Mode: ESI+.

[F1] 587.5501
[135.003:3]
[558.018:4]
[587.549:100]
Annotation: Ion formula C36H72N2NaO2+; adduct and structure open. This ion alone may not settle the call. tR 9.8 min.

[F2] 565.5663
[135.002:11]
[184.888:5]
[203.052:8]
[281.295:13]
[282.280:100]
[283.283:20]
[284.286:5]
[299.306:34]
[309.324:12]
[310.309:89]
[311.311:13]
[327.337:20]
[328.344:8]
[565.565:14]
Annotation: Likely N-[2-(hexadecanoylamino)ethyl]octadecanamide, CCCCCCCCCCCCCCCCCC(=O)NCCNC(=O)CCCCCCCCCCCCCCC or a close isomer (C36H72N2O2, [M+H]+). (p = 0.73). tR 9.8 min.
Peak assignments: 281.295: C18H37N2+; 282.280: C18H36NO+; 299.306: C18H39N2O+; 310.309: C20H40NO+; 327.337: C20H43N2O+; 565.565: C36H73N2O2+ precursor
Candidates for C36H72N2O2 [M+H]+, with the chance of each: N-[2-(hexadecanoylamino)ethyl]octadecanamide, CCCCCCCCCCCCCCCCCC(=O)NCCNC(=O)CCCCCCCCCCCCCCC: 73%; something else: 27%

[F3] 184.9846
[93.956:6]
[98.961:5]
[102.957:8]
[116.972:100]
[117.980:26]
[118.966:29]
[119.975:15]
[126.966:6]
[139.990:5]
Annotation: Reads as inorganic or metal-containing ion. (p = 0.80). tR 9.9 min.

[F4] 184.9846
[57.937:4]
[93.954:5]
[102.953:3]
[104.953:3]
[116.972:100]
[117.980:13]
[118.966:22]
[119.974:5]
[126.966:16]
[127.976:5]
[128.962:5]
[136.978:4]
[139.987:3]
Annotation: Reads as inorganic or metal-containing ion. (p = 0.80). tR 10.3 min.

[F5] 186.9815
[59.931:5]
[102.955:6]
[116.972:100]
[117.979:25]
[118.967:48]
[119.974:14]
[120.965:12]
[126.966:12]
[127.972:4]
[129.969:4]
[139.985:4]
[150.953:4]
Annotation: Reads as inorganic or metal-containing ion. (p = 0.80). tR 10.3 min.

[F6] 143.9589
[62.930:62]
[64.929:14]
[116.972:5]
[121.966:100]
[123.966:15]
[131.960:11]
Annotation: Reads as inorganic or metal-containing ion. (p = 0.80). tR 10.6 min.

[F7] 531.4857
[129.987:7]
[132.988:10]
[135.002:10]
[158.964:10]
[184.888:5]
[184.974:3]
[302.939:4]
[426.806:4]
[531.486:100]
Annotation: Ion formula C32H64N2NaO2+; adduct and structure open. This ion alone may not settle the call. tR 10.7 min.

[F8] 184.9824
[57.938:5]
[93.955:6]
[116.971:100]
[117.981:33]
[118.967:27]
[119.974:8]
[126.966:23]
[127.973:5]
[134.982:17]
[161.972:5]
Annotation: Reads as inorganic or metal-containing ion. (p = 0.80). tR 10.9 min.

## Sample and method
Mass spectrometer: maXis
Run type: blank
Tags: apple cider
